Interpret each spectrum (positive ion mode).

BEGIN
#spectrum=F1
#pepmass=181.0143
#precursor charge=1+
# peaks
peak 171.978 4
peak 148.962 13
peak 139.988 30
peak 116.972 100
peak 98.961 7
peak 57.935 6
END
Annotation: Reads as inorganic or metal-containing ion. Confidence 0.80. It comes off at 4.3 min.

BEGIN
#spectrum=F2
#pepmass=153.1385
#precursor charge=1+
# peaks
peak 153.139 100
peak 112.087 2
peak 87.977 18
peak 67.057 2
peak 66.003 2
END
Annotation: Tentative composition C9H17N2+. This scan alone may not settle the call. It comes off at 5.0 min.

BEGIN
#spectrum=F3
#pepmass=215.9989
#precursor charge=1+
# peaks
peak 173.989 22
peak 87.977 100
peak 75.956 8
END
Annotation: Tentative composition C7H7ClN3OS+. This scan alone may not settle the call. It comes off at 5.3 min.

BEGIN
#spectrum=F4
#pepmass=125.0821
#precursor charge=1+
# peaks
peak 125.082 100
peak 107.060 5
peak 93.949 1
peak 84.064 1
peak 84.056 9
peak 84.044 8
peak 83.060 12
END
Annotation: No formula scored well. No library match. It comes off at 4.9 min.

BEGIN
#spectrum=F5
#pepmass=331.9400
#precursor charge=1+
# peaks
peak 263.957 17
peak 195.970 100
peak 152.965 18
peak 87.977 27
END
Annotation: Reads as inorganic or metal-containing ion. Confidence 0.80. It comes off at 5.0 min.

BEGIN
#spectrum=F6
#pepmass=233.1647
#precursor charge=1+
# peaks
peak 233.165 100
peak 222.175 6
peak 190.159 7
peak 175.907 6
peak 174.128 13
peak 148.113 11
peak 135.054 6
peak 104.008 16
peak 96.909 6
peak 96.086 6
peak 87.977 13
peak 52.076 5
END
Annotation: Tentative composition C14H21N2O+. The call may need more than this one scan. It comes off at 5.0 min.

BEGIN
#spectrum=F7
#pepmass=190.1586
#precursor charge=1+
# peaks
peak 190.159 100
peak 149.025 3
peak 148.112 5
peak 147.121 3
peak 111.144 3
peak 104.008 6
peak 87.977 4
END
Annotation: The ion is C13H20N+. This scan alone may not settle the call. It comes off at 5.4 min.

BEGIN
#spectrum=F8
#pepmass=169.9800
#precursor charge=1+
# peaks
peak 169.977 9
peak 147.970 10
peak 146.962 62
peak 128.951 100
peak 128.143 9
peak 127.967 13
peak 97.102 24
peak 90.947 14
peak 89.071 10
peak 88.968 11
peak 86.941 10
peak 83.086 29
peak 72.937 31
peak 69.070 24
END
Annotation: Reads as inorganic or metal-containing ion. Confidence 0.80. It comes off at 4.0 min.

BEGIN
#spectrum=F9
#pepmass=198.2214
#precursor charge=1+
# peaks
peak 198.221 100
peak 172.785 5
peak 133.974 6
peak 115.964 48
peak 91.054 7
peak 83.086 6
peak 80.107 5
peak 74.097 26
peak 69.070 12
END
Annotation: Tentative composition C13H28N+. It comes off at 4.5 min.

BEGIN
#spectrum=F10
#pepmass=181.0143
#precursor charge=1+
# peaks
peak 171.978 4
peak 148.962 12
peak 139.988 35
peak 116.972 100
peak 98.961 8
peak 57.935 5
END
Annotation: Reads as inorganic or metal-containing ion. Confidence 0.80. It comes off at 5.0 min.

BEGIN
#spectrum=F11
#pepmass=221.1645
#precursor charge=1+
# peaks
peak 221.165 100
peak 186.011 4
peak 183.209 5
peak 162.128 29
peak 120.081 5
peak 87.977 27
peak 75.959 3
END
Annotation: Tentative composition C13H21N2O+. The call may need more than this one scan. It comes off at 5.2 min.

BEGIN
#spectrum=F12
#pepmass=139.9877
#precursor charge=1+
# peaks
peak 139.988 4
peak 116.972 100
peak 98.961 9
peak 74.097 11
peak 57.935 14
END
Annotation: Reads as inorganic or metal-containing ion. This scan alone may not settle the call. Confidence 0.78. It comes off at 5.4 min.

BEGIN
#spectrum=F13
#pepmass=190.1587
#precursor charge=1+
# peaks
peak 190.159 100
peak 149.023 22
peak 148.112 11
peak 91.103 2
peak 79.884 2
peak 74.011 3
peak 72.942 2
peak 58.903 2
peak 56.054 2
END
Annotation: The ion is C13H20N+. This scan alone may not settle the call. It comes off at 3.8 min.

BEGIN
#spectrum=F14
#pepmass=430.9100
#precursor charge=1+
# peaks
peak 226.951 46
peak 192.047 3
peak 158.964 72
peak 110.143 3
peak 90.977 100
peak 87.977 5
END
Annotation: Reads as inorganic or metal-containing ion. Confidence 0.80. It comes off at 5.3 min.

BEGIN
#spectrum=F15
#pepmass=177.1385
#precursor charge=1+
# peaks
peak 177.138 100 C11H17N2+ (precursor)
peak 134.096 9 C9H12N+ (C2H5N lost)
peak 119.049 1
peak 75.994 1
peak 75.875 1
END
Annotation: Ion C11H17N2+, likely [M+H]+ of C11H16N2; structure open. This scan alone may not settle the call. Confidence 0.84. It comes off at 4.4 min.
Chance of each structure for C11H16N2 [M+H]+: 0.18 1-(3-Methylphenyl)piperazine, Cc1cccc(N2CCNCC2)c1; 0.04 1-(4-methylphenyl)piperazine, Cc1ccc(N2CCNCC2)cc1; 0.03 Ortho-Methylphenylpiperazine, Cc1ccccc1N1CCNCC1; 0.03 1-methyl-3-phenylpiperazine, CN1CCNC(c2ccccc2)C1; 0.72 something else

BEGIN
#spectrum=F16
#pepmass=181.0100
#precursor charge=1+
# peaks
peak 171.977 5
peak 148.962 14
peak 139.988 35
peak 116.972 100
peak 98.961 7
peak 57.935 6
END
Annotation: Reads as inorganic or metal-containing ion. Confidence 0.80. It comes off at 4.7 min.

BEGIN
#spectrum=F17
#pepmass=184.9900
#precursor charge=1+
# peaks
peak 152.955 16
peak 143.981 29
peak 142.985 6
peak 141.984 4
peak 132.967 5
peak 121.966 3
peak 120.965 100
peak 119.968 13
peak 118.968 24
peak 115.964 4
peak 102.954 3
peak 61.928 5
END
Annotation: Reads as inorganic or metal-containing ion. Confidence 0.80. It comes off at 4.2 min.

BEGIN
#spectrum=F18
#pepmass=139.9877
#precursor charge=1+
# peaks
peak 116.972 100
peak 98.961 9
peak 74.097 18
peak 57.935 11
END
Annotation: Reads as inorganic or metal-containing ion. This scan alone may not settle the call. Confidence 0.78. It comes off at 4.9 min.

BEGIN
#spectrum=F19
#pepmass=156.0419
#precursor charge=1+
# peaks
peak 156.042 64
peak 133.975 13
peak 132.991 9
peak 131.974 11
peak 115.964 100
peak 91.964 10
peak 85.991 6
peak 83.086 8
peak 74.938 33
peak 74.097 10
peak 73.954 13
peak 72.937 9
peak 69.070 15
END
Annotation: Reads as inorganic or metal-containing ion. Confidence 0.80. It comes off at 3.8 min.

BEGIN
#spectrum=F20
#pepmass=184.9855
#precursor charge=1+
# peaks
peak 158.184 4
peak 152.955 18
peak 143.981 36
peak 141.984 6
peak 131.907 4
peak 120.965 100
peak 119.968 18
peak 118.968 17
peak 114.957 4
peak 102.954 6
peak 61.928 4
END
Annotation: Reads as inorganic or metal-containing ion. Confidence 0.80. It comes off at 4.3 min.

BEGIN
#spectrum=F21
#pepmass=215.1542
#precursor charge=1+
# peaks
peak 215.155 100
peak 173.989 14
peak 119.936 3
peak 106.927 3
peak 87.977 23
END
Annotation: The ion is C14H19N2+. Another ion of the same compound would help confirm this. It comes off at 4.3 min.

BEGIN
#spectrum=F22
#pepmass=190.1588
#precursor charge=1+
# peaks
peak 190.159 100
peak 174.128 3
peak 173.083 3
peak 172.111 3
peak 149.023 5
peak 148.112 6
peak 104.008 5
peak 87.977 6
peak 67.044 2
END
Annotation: Tentative composition C13H20N+. It comes off at 4.9 min.

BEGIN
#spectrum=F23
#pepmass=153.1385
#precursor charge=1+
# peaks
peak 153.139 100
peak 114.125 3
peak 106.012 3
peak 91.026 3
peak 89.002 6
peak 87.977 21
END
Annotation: Tentative composition C9H17N2+. Another ion of the same compound would help confirm this. It comes off at 4.6 min.

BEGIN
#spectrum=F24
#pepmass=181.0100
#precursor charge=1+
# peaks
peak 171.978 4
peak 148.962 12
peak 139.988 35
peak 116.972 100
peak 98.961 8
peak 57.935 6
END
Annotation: Reads as inorganic or metal-containing ion. Confidence 0.80. It comes off at 4.2 min.

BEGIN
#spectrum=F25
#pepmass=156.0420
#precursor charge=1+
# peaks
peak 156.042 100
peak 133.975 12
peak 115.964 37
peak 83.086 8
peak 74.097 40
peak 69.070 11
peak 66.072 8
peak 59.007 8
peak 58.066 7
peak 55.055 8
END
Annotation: Reads as inorganic or metal-containing ion. This scan alone may not settle the call. Confidence 0.78. It comes off at 4.9 min.

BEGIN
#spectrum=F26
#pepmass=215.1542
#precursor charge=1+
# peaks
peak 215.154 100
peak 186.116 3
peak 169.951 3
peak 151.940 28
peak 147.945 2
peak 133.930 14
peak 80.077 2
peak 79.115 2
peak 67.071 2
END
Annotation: Reads as inorganic or metal-containing ion. This scan alone may not settle the call. Confidence 0.78. It comes off at 3.9 min.

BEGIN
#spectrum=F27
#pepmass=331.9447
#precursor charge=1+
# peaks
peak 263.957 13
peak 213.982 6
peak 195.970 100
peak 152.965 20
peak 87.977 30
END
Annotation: Reads as inorganic or metal-containing ion. Confidence 0.80. It comes off at 5.4 min.

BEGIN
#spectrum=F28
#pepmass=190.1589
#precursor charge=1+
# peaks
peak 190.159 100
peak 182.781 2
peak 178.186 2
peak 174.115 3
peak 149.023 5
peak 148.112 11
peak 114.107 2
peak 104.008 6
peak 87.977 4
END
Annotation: The ion is C13H20N+. This scan alone may not settle the call. It comes off at 4.4 min.

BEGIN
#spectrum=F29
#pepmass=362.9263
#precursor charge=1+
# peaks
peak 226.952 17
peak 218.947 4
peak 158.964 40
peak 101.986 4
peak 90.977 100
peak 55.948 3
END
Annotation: Reads as inorganic or metal-containing ion. Confidence 0.80. It comes off at 5.0 min.

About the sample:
Acquired on: Q Exactive
Study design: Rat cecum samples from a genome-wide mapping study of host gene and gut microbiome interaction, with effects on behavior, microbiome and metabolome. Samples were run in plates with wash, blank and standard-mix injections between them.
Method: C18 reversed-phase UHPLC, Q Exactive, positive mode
Run type: blank
Dataset: SEED - Rat Cecum
Keywords: SEED, CMI, rat, cecum
